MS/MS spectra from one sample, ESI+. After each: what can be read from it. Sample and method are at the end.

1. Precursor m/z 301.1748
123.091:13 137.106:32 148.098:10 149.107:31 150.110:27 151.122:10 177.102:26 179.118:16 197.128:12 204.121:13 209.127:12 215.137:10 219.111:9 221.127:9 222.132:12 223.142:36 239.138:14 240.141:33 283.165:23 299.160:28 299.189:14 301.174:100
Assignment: Best ion formula, uncertain: C14H25N2O5+. (p = 0.54). RT 27 s.
Possible structures for C14H24N2O5 [M+H]+ (probability): CC12CN3CC(C)(CN(C1)C3C(O)C(O)C(O)CO)C2=O (0.23); other (0.77)
Fragment ions: 123.091: C7H11N2+; 137.106: C8H13N2+; 149.107: C9H13N2+; 151.122: C9H15N2+; 179.118: C10H15N2O+; 197.128: C10H17N2O2+; 204.121: C9H18NO4+; 209.127: C11H17N2O2+; 215.137: C10H19N2O3+; 219.111: C12H15N2O2+; 221.127: C12H17N2O2+; 222.132: C9H20NO5+; 223.142: C12H19N2O2+; 239.138: C12H19N2O3+; 283.165: C14H23N2O4+; 301.174: C14H25N2O5+ (precursor)

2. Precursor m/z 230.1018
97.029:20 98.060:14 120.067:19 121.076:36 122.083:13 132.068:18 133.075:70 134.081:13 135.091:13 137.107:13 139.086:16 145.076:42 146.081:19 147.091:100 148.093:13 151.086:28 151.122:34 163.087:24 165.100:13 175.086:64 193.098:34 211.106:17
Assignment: Losses from the precursor: C5H8O4 to 98.060. Fragments with one fitting formula: 137.107 C8H13N2+, 98.060 C5H8NO+, 97.029 C5H5O2+. RT 23 s.

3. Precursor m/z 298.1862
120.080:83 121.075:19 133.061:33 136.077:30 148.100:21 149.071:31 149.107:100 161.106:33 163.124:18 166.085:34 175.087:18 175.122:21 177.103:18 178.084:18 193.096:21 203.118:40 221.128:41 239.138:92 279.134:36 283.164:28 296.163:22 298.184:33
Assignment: Fragments with one fitting formula: 161.106 C10H13N2+, 120.080 C8H10N+. RT 29 s.

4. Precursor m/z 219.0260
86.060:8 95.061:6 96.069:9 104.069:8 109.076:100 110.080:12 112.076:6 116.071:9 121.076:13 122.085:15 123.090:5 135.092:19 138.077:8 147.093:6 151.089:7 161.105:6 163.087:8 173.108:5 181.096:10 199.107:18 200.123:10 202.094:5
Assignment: Fragments with one fitting formula: 86.060 C4H8NO+. RT 16 s.

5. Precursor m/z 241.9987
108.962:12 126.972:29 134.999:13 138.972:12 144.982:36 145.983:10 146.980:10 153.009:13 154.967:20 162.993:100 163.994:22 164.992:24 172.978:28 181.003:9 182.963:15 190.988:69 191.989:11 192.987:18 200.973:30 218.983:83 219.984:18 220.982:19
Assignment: Likely inorganic or metal-containing ion. (p = 0.80). RT 13 s.

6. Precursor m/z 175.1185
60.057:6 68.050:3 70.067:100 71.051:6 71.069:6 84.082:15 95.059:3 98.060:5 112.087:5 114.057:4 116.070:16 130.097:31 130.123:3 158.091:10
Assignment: Likely Arginine, NC(N)=NCCCC(N)C(=O)O (C6H14N4O2, [M+H]+). RT 15 s.

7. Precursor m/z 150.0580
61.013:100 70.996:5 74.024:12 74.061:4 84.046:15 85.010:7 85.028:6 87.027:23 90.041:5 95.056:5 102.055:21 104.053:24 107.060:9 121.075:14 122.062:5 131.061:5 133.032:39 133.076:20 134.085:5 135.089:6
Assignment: [M+H]+ of C5H11NO2S: Methionine, CSCCC(N)C(=O)O. RT 19 s.

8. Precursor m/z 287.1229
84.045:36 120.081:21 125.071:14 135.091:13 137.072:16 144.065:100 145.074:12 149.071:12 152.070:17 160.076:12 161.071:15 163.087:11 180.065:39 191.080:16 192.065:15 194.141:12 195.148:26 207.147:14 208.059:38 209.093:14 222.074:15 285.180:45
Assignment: Possibly a dimer of the ion at 144.065. Losses from the precursor: C6H10O5 to 125.071, C8H13NO5 to 84.045. Fragments with one fitting formula: 144.065 C6H10NO3+, 135.091 C8H11N2+, 120.081 C8H10N+, 84.045 C4H6NO+. RT 32 s.

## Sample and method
Organism or sample type: Solanum tuberosum
Mass spectrometer: maXis
Preparation in this study: C18 reversed-phase UHPLC on a Bruker maXis Impact, positive polarity, LC-MS and LC-MS/MS.
Method: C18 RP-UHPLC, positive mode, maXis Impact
Study: Food potato 2018
